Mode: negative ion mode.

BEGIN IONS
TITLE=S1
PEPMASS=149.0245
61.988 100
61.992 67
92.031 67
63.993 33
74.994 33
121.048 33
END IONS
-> Ion formula probably C8H5O3-. Much of the strong signal is not assigned to this ion. Retention time: 50 s.

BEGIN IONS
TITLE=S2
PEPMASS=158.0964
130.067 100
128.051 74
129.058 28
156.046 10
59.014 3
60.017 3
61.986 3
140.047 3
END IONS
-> Ion formula probably C11H12N-. Retention time: 50 s.
Structure candidates for C11H13N [M-H]-, most likely first: 3-propyl-1H-indole, CCCc1c[nH]c2ccccc12, p=41%; other, p=59%
Fragment ions: m/z 130.067 C9H8N-; m/z 128.051 C9H6N-

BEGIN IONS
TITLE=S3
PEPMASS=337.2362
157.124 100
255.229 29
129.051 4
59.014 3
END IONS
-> Ion formula probably C18H34NaO4-. Another ion of the same compound would help confirm this. Retention time: 50 s.
Fragment ions: m/z 157.124 C9H17O2-

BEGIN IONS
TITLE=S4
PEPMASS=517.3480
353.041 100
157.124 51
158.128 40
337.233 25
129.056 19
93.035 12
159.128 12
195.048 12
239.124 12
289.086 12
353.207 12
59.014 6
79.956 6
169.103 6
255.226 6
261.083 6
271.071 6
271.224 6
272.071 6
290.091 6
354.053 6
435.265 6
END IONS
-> By mass alone: 169.103 C13H13-, 157.124 C9H17O2-, 59.014 C2H3O2-. No confident formula. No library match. The spectrum may be mixed. Retention time: 50 s.

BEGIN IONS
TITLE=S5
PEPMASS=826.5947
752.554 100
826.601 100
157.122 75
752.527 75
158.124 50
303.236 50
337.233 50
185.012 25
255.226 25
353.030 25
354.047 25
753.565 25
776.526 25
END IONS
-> Ion formula probably C46H85NO9P-. Class: Glycerophospholipids. Retention time: 50 s.
Fragment ions: m/z 826.601 C46H85NO9P- (precursor); m/z 752.554 C43H79NO7P-; m/z 752.527 C42H75NO8P-; m/z 157.122 C9H17O2-

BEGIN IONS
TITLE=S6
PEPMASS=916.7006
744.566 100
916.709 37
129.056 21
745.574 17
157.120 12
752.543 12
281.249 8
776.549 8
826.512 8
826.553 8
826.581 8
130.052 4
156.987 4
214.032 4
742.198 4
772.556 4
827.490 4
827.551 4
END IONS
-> Ion formula probably C51H99NO10P-. Retention time: 50 s.

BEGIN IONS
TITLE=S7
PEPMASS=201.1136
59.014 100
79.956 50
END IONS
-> Ion formula probably C10H17O4-. This scan alone may not settle the call. Retention time: 51 s.
Fragment ions: m/z 59.014 C2H3O2-

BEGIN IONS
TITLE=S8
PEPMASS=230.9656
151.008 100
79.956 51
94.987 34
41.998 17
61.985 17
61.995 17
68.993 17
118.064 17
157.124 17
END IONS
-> Ion formula probably C5H3N4O3S2-. Retention time: 51 s.
Fragment ions: m/z 151.008 C5H3N4S-; m/z 41.998 CNO-

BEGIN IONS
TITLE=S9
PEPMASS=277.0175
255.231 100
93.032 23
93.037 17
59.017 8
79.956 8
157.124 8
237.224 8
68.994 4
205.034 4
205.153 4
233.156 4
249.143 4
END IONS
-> Ion formula probably C13H9O5S-. This scan alone may not settle the call. Much of the strong signal is not assigned to this ion. Retention time: 51 s.

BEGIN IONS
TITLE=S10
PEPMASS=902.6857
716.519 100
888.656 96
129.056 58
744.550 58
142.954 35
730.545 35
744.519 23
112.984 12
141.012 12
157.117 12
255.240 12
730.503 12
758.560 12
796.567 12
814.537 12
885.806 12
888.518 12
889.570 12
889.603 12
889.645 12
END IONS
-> Tentatively the lipid PC 40:1 (C48H94NO8P, [M+CH3COO]-). The spectrum may be mixed. Retention time: 51 s.
Fragment ions: m/z 744.550 C41H79NO8P-; m/z 744.519 C40H75NO9P-; m/z 730.503 C39H73NO9P-; m/z 716.519 C39H75NO8P-; m/z 142.954 C4O4P-; m/z 129.056 C6H9O3-

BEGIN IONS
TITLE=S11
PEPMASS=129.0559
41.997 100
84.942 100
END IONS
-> Ion formula C6H9O3-; adduct and structure open. This scan alone may not settle the call. Much of the strong signal is not assigned to this ion. Retention time: 51 s.

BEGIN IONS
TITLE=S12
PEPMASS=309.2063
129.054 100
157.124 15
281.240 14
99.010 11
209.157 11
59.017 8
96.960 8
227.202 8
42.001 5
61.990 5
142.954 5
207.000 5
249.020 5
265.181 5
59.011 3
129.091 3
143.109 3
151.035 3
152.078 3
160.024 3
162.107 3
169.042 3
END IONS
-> Tentative formulas, best first: C18H29O4-, score 0.54. The first would be C18H30O4 as [M-H]-. If C18H29O4-: fragment formulas: 265.181 C16H25O3-, 227.202 C14H27O2-, 157.124 C9H17O2-, 129.054 C6H9O3-, 99.010 C4H3O3-. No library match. Retention time: 52 s.

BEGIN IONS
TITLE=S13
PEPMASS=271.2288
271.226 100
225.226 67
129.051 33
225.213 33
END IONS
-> Ion formula probably C16H31O3-. Retention time: 54 s.

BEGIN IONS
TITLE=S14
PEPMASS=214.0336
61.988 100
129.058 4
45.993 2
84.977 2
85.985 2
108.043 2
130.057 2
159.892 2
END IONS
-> Tentative formulas, best first: C6H7F3NO4-, score 0.14. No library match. Retention time: 54 s.

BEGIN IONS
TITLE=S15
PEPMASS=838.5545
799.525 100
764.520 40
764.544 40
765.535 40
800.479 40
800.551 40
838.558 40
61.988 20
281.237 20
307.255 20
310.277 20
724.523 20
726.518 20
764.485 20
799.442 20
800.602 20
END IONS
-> Ion formula probably C44H82NNaO10P-. Another ion of the same compound would help confirm this. Retention time: 55 s.

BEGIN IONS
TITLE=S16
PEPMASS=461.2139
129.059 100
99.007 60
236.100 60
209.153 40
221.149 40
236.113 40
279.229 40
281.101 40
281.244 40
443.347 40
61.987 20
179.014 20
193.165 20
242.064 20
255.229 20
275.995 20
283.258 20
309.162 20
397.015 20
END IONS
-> No confident formula. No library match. The spectrum may be mixed. Retention time: 56 s.

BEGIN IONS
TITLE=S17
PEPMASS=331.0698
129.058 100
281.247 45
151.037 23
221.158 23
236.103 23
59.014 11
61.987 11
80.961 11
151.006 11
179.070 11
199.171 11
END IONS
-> Neutral losses: C6H12O6 to 151.006. By mass alone: 59.014 C2H3O2-. No confident formula. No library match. Retention time: 57 s.

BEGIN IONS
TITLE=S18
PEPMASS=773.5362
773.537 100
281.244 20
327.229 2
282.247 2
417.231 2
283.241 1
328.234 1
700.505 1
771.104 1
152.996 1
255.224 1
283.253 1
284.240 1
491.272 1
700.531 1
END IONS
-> Ion formula C42H78O10P-; adduct and structure open. Retention time: 58 s.

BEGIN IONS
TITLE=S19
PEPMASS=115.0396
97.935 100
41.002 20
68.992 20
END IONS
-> Ion formula probably C5H7O3-. This scan alone may not settle the call. Much of the strong signal is not assigned to this ion. The spectrum may be mixed. Retention time: 58 s.

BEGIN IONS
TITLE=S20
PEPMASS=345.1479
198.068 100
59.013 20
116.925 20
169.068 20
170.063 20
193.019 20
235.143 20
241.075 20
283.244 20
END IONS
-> Ion formula probably C17H26ClO5-. Another ion of the same compound would help confirm this. Much of the strong signal is not assigned to this ion. The spectrum may be mixed. Retention time: 58 s.

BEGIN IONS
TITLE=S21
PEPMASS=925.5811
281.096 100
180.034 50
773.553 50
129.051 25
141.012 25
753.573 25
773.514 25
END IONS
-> Ion formula probably C50H86O13P-. Retention time: 59 s.

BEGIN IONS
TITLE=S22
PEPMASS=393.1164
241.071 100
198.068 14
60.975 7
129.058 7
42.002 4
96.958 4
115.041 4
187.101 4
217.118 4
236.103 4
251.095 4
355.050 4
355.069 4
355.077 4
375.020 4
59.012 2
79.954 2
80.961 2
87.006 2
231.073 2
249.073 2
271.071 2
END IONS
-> Tentative formulas, best first: C15H25N2O6S2-, score 0.12. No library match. Retention time: 59 s.

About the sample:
Source: Homo sapiens
Instrument: ABI Sciex 6600 TripleTOF
Sample: strain: PLC/PRF/5 (PLC) hepatocellular carcinoma cell line; genotype: wild type; material: Cultured cells; chromatography: HILIC; ACQUITY UPLC BEH Amide (100 x 2.1mm,1.7um)
Title: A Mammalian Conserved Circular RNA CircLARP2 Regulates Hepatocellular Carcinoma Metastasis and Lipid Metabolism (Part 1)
